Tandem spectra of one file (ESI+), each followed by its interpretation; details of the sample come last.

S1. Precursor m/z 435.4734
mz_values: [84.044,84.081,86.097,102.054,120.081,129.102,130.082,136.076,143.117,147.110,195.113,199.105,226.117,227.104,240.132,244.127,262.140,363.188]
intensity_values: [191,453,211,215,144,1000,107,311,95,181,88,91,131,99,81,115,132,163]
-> Fragments with one fitting formula: 147.110 C6H15N2O2+, 102.054 C4H8NO2+, 86.097 C5H12N+, 84.081 C5H10N+, 84.044 C4H6NO+. Possible markers: 86.097 (leucine or isoleucine immonium), 84.081 (lysine or pipecolate immonium), 84.044 (glutamate or glutamine fragment). Retention time: 225 s.

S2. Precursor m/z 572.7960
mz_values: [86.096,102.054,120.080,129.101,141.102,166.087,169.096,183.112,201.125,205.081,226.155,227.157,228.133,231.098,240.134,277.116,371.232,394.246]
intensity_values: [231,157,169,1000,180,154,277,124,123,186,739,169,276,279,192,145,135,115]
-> Fragments with one fitting formula: 120.080 C8H10N+, 102.054 C4H8NO2+, 86.096 C5H12N+. Possible markers: 120.080 (phenylalanine immonium), 86.096 (leucine or isoleucine immonium). Retention time: 201 s.

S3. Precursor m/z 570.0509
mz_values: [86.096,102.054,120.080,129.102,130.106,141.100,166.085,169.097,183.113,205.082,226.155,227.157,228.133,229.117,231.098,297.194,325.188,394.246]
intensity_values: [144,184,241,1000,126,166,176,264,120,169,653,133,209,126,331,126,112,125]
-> Fragments with one fitting formula: 120.080 C8H10N+, 102.054 C4H8NO2+, 86.096 C5H12N+. Possible markers: 120.080 (phenylalanine immonium). Retention time: 201 s.

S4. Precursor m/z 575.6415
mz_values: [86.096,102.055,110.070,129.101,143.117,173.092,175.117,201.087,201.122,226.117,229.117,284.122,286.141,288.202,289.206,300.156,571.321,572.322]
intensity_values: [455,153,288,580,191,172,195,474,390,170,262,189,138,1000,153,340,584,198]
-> Fragments with one fitting formula: 102.055 C4H8NO2+, 86.096 C5H12N+. Possible markers: 86.096 (leucine or isoleucine immonium). Retention time: 226 s.

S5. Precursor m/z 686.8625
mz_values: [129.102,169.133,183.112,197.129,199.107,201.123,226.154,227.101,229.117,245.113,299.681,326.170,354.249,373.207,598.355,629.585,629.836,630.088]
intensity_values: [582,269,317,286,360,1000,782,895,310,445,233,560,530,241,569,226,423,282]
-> Fragments with one fitting formula: 169.133 C9H17N2O+. Retention time: 227 s.

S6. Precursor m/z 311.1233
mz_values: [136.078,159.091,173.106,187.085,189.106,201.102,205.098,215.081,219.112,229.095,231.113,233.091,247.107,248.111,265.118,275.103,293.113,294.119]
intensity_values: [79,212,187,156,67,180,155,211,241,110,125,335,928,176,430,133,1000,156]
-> C14H19N2O6+; most likely C14H18N2O6 as [M+H]+. No structure assigned. Retention time: 205 s.
Peak formulas, by exact mass: 293.113 = C14H17N2O5+; 275.103 = C14H15N2O4+; 265.118 = C13H17N2O4+; 247.107 = C13H15N2O3+; 233.091 = C12H13N2O3+; 231.113 = C13H15N2O2+; 229.095 = C13H13N2O2+; 219.112 = C12H15N2O2+; 215.081 = C12H11N2O2+; 201.102 = C12H13N2O+; 187.085 = C11H11N2O+; 173.106 = C11H13N2+; 159.091 = C10H11N2+

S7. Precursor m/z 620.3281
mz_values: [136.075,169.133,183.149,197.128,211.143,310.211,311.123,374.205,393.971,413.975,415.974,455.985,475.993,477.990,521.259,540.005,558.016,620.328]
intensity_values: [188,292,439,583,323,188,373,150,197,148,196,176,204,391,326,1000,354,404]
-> C30H46N5O9+; most likely C30H45N5O9 as [M+H]+. No structure assigned. Retention time: 206 s.

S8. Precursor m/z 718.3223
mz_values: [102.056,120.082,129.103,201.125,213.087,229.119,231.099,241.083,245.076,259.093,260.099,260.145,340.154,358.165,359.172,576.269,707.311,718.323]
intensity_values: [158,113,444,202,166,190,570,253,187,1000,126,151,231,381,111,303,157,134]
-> Fragments with one fitting formula: 129.103 C6H13N2O+. Retention time: 212 s.

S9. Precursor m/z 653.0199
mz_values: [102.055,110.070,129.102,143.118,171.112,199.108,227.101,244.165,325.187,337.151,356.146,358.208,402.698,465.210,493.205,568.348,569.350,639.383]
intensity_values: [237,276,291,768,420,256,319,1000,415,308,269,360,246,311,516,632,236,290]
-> Fragments with one fitting formula: 102.055 C4H8NO2+. Retention time: 230 s.

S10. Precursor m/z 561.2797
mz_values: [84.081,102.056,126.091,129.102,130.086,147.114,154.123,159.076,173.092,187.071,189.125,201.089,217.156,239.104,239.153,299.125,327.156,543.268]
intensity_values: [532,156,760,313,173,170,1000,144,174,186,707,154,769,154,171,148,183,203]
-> Losses from the precursor: H2O to 543.268. Fragments with one fitting formula: 130.086 C6H12NO2+, 129.102 C6H13N2O+, 84.081 C5H10N+. Possible markers: 84.081 (lysine or pipecolate immonium). Retention time: 196 s.

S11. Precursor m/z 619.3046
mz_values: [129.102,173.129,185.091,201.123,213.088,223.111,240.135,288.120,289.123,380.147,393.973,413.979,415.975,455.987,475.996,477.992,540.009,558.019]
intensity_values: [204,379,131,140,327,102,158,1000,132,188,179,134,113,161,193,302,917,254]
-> Fragments with one fitting formula: 129.102 C6H13N2O+. Retention time: 211 s.

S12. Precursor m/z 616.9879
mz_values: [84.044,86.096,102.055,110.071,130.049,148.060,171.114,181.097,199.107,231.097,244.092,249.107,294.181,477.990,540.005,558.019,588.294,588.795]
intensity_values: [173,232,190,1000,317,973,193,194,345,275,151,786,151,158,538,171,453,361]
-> Fragments with one fitting formula: 102.055 C4H8NO2+, 86.096 C5H12N+, 84.044 C4H6NO+. Possible markers: 86.096 (leucine or isoleucine immonium), 84.044 (glutamate or glutamine fragment). Retention time: 227 s.

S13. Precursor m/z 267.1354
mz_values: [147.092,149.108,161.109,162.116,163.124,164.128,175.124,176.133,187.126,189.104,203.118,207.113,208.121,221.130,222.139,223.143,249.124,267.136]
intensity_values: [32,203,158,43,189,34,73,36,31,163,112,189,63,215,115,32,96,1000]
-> Losses from the precursor: H2O to 249.124, CH2O2 to 221.130, C2H4O2 to 207.113, CH2O2 + H2O to 203.118. Tentative formulas, best first: C10H23N2O4S+, score 0.60; C11H24O5P+, score 0.39. The first would be C10H22N2O4S as [M+H]+. Assuming C10H23N2O4S+: fragments: 249.124 C10H21N2O3S+, 221.130 C9H21N2O2S+, 207.113 C8H19N2O2S+, 203.118 C9H19N2OS+, 189.104 C8H17N2OS+, 187.126 C9H19N2S+, 175.124 C8H19N2S+, 163.124 C7H19N2S+, 161.109 C7H17N2S+, 149.108 C6H17N2S+, 147.092 C6H15N2S+. Retention time: 216 s.

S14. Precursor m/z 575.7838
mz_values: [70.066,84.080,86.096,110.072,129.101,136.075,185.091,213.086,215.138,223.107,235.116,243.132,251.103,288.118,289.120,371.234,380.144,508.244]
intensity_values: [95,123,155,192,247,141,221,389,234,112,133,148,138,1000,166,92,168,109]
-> Fragments with one fitting formula: 86.096 C5H12N+, 84.080 C5H10N+, 70.066 C4H8N+. Possible markers: 86.096 (leucine or isoleucine immonium). Retention time: 206 s.

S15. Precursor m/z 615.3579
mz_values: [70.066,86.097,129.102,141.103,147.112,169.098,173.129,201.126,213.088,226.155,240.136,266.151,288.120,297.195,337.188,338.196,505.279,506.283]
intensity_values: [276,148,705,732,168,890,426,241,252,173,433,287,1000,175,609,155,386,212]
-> Fragments with one fitting formula: 86.097 C5H12N+. Retention time: 211 s.

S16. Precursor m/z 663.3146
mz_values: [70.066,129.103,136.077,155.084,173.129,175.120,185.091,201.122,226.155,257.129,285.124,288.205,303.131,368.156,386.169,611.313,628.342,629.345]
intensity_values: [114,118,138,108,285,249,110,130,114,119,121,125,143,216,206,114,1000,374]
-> Fragments with one fitting formula: 155.084 C12H11+, 70.066 C4H8N+. Retention time: 209 s.

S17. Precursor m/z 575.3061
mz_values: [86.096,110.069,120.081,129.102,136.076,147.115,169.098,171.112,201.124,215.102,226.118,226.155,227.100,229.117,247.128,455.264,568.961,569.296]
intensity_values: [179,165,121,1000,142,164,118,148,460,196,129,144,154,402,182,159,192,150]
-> Fragments with one fitting formula: 86.096 C5H12N+. Possible markers: 86.096 (leucine or isoleucine immonium). Retention time: 224 s.

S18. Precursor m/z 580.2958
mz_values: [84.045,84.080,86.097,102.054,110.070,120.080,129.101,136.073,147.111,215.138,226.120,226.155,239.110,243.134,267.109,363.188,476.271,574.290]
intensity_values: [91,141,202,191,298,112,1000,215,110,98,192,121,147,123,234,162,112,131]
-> Fragments with one fitting formula: 102.054 C4H8NO2+, 86.097 C5H12N+, 84.080 C5H10N+, 84.045 C4H6NO+. Possible markers: 86.097 (leucine or isoleucine immonium). Retention time: 226 s.

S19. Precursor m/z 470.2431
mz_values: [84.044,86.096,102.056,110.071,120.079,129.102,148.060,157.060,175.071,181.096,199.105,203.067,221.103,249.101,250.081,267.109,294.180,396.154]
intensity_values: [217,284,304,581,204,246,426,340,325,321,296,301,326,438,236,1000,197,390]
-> Fragments with one fitting formula: 102.056 C4H8NO2+, 86.096 C5H12N+, 84.044 C4H6NO+. Possible markers: 86.096 (leucine or isoleucine immonium), 84.044 (glutamate or glutamine fragment). Retention time: 207 s.

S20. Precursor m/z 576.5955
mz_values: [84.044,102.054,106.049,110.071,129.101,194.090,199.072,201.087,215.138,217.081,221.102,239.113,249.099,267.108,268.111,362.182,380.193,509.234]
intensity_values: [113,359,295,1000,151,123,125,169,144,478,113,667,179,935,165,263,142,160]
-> Fragments with one fitting formula: 106.049 C3H8NO3+, 102.054 C4H8NO2+, 84.044 C4H6NO+. Retention time: 197 s.

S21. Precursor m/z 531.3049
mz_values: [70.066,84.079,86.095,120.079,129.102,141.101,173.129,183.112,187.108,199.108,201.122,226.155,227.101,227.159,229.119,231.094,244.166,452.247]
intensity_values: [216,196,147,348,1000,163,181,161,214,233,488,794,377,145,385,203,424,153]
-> Fragments with one fitting formula: 129.102 C6H13N2O+, 86.095 C5H12N+, 84.079 C5H10N+, 70.066 C4H8N+. Possible markers: 84.079 (lysine or pipecolate immonium), 70.066 (proline immonium). Retention time: 198 s.

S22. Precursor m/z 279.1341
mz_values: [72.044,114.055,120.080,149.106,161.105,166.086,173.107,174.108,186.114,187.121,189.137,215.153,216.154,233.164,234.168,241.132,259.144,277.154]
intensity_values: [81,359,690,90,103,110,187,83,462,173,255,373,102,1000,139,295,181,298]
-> Fragments with one fitting formula: 120.080 C8H10N+, 114.055 C5H8NO2+, 72.044 C3H6NO+. Possible markers: 120.080 (phenylalanine immonium). Retention time: 204 s.

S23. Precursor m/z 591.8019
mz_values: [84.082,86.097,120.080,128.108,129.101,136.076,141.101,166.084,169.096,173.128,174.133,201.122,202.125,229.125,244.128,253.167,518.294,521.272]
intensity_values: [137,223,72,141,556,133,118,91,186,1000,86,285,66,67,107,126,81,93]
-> Fragments with one fitting formula: 120.080 C8H10N+, 86.097 C5H12N+, 84.082 C5H10N+. Possible markers: 86.097 (leucine or isoleucine immonium). Retention time: 232 s.

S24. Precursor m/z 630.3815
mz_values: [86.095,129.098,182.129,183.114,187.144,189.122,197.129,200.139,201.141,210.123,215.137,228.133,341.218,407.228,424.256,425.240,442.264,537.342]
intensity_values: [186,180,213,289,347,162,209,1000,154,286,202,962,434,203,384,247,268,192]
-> C28H52N7O9+; most likely C28H51N7O9 as [M+H]+. No structure assigned. Retention time: 221 s.
Peak formulas, by exact mass: 537.342 = C24H49N4O9+; 425.240 = C25H33N2O4+; 228.133 = C10H18N3O3+; 215.137 = C10H19N2O3+; 210.123 = C10H16N3O2+; 200.139 = C9H18N3O2+; 197.129 = C15H17+; 189.122 = C8H17N2O3+; 187.144 = C9H19N2O2+; 183.114 = C14H15+; 86.095 = C5H12N+

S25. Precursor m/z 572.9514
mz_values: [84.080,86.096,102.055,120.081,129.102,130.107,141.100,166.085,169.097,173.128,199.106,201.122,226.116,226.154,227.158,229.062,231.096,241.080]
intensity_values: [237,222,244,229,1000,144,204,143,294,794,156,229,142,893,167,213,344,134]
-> Fragments with one fitting formula: 102.055 C4H8NO2+, 86.096 C5H12N+, 84.080 C5H10N+. Possible markers: 86.096 (leucine or isoleucine immonium), 84.080 (lysine or pipecolate immonium). Retention time: 200 s.

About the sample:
Source given for the study: food metagenome
Acquired on: maXis
Sample metadata: material: turkey; extract: ethanol; method: C18 reversed-phase UHPLC, maXis Impact, positive mode
Project: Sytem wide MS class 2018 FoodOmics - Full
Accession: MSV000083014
